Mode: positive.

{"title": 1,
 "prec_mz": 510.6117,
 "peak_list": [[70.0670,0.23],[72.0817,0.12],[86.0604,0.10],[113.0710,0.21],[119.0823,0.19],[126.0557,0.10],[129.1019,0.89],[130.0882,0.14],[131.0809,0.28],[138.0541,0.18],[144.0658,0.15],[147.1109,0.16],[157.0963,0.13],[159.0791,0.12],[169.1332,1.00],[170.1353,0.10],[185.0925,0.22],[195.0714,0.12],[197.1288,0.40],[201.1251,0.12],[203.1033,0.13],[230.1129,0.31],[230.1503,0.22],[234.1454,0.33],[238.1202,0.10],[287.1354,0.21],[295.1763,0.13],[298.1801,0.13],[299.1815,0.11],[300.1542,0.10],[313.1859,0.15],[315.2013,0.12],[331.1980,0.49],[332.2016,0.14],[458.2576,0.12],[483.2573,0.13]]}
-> By mass alone: 144.0658 C6H10NO3+, 131.0809 C5H11N2O2+, 113.0710 C5H9N2O+, 86.0604 C4H8NO+, 72.0817 C4H10N+. It comes off at 2.6 min.

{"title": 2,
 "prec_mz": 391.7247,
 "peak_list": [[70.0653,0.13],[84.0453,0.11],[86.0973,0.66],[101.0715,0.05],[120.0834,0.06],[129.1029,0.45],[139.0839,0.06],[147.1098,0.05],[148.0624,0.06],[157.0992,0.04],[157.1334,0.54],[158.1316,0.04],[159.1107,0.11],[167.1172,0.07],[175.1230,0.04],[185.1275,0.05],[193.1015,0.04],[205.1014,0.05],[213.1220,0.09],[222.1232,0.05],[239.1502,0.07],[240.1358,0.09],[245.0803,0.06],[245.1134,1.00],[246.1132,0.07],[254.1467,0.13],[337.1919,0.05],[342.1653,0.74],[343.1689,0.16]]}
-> By mass alone: 101.0715 C4H9N2O+, 86.0973 C5H12N+, 84.0453 C4H6NO+, 70.0653 C4H8N+. It comes off at 2.4 min.

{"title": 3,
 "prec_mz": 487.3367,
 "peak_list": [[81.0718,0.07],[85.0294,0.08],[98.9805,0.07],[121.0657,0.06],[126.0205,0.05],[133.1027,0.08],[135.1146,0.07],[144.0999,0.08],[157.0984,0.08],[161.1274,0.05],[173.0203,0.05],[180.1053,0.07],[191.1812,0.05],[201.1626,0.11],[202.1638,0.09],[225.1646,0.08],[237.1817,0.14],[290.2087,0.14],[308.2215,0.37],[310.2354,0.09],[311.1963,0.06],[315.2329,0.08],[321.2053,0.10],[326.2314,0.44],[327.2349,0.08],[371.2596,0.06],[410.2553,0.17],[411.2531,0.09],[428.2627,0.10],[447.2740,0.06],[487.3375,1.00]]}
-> Losses from the precursor: C3H9N to 428.2627. By mass alone: 133.1027 C10H13+, 85.0294 C4H5O2+. It comes off at 4.3 min.

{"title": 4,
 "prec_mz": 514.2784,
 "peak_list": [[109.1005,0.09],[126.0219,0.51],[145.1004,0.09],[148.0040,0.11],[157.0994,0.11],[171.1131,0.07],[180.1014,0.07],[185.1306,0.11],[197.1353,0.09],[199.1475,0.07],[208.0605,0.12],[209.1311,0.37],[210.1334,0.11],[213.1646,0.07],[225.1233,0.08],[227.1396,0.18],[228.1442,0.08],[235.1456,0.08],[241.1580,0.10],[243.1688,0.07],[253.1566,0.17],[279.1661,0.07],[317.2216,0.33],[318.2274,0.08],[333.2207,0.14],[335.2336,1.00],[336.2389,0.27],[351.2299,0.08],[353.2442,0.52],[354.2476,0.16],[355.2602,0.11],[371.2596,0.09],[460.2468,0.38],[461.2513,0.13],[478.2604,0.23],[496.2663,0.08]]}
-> Losses from the precursor: 2 H2O to 478.2604, 3 H2O to 460.2468. Tentatively 7-oxo-taurodeoxycholate, CC(CCC(=O)NCCS(=O)(=O)O)C1CCC2C3C(=O)CC4CC(O)CCC4(C)C3CC(O)C12C (C26H43NO7S, [M+H]+). Class: Steroids and steroid derivatives. Estimated probability 0.68. It comes off at 4.0 min.
Ranked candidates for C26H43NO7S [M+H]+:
0.68 7-oxo-taurodeoxycholate, CC(CCC(=O)NCCS(=O)(=O)O)C1CCC2C3C(=O)CC4CC(O)CCC4(C)C3CC(O)C12C
0.32 not listed

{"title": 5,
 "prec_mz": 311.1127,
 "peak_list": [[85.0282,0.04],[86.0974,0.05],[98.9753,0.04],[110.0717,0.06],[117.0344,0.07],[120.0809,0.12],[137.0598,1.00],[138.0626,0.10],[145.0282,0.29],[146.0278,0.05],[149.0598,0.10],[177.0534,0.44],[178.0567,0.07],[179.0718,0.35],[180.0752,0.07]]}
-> Losses from the precursor: C5H8O4 to 179.0718. By mass alone: 120.0809 C8H10N+, 86.0974 C5H12N+. It comes off at 3.0 min.

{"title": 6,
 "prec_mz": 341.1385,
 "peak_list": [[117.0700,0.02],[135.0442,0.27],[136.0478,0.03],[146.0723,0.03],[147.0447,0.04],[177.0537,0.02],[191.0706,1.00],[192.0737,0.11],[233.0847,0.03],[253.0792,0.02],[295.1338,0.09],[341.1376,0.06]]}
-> Ion formula probably C20H21O5+. Estimated probability 0.65. It comes off at 6.3 min.

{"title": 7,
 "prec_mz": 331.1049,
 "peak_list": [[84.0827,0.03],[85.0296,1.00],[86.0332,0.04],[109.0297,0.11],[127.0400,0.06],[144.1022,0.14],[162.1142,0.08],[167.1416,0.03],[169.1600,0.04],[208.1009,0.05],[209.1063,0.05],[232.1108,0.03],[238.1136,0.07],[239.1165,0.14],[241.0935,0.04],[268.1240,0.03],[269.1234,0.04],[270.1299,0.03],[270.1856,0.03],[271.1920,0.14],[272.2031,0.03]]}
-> Ion formula probably C14H19O9+. This scan alone may not settle the call. Estimated probability 0.88. It comes off at 5.1 min.
Ranked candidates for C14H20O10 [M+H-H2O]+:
0.15 CC(=O)OCC1OC(O)C(OC(C)=O)C(OC(C)=O)C1OC(C)=O
0.85 not listed

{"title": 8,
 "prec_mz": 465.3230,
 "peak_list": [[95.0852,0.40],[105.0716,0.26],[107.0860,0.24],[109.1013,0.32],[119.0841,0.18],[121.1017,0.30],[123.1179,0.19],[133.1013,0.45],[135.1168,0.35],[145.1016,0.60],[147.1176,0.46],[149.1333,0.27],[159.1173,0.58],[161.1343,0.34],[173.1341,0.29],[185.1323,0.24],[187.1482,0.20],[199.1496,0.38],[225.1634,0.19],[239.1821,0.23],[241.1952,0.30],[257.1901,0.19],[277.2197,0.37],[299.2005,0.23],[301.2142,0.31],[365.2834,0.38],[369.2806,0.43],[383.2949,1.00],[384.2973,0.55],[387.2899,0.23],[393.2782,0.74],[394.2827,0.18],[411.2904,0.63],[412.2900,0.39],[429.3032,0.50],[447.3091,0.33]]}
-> Losses from the precursor: 2 H2O to 429.3032, 3 H2O to 411.2904. By mass alone: 159.1173 C12H15+, 149.1333 C11H17+, 147.1176 C11H15+, 145.1016 C11H13+, 135.1168 C10H15+, 133.1013 C10H13+, 121.1017 C9H13+, 109.1013 C8H13+. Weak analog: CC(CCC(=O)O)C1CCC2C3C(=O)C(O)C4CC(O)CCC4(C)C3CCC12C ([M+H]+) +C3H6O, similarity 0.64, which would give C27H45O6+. It comes off at 5.8 min.

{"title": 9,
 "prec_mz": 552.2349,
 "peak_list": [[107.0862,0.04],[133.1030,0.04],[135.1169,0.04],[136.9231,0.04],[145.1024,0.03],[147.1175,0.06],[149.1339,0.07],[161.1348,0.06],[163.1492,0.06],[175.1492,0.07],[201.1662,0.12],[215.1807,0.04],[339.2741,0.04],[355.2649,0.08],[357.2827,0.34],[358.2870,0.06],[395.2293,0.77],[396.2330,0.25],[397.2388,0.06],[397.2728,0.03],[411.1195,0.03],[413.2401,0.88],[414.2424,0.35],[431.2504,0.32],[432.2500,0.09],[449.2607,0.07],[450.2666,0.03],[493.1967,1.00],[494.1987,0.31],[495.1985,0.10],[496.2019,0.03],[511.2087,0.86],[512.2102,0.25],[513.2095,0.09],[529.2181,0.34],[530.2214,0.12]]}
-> By mass alone: 163.1492 C12H19+, 149.1339 C11H17+, 147.1175 C11H15+. Formula candidates: C25H40NNaO9P+ (86% of fragment height). It comes off at 5.2 min.

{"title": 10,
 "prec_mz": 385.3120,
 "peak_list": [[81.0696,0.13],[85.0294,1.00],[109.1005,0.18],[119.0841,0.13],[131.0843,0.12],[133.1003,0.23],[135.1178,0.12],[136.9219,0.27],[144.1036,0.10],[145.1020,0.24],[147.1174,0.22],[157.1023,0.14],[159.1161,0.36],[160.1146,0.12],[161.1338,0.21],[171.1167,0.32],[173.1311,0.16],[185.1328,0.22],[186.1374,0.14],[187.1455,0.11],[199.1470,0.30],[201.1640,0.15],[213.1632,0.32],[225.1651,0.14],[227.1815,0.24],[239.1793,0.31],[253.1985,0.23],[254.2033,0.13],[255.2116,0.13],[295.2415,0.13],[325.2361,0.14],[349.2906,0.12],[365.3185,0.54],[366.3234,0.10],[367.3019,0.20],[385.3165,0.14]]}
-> Losses from the precursor: H2O to 367.3019, 2 H2O to 349.2906. Ion formula probably C26H41O2+. Class: Steroids and steroid derivatives. Estimated probability 0.86. It comes off at 6.2 min.

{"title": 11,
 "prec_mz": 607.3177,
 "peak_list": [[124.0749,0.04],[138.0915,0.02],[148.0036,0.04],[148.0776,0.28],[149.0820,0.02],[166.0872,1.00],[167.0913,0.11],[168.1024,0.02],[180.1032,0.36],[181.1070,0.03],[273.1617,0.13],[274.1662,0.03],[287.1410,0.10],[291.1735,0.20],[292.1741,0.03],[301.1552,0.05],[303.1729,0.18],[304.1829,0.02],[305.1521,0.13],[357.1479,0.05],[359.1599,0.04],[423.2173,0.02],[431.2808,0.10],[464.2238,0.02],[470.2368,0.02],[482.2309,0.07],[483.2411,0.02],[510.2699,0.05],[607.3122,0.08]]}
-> C33H43N4O7+; most likely C33H42N4O7 as [M+H]+. No structure assigned. Class: Tetrapyrroles and derivatives. Estimated probability 0.70. It comes off at 4.8 min.

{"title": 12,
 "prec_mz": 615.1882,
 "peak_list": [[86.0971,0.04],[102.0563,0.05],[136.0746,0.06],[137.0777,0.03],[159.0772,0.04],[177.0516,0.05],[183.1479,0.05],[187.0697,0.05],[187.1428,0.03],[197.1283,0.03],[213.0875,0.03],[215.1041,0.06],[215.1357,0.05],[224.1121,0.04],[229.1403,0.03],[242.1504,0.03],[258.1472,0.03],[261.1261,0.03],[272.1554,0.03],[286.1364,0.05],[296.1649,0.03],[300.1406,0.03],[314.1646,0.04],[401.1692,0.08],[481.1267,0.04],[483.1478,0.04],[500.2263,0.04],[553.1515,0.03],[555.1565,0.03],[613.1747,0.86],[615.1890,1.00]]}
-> Ion formula probably C25H36NaO16+. This scan alone may not settle the call. It comes off at 3.0 min.

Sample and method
Source: Acinonyx jubatus
MS platform: maXis
Material: feces
Health: unhealthy
Treatment: original diet (Special Beef)
Method: C18 positive ESI maXis
Title: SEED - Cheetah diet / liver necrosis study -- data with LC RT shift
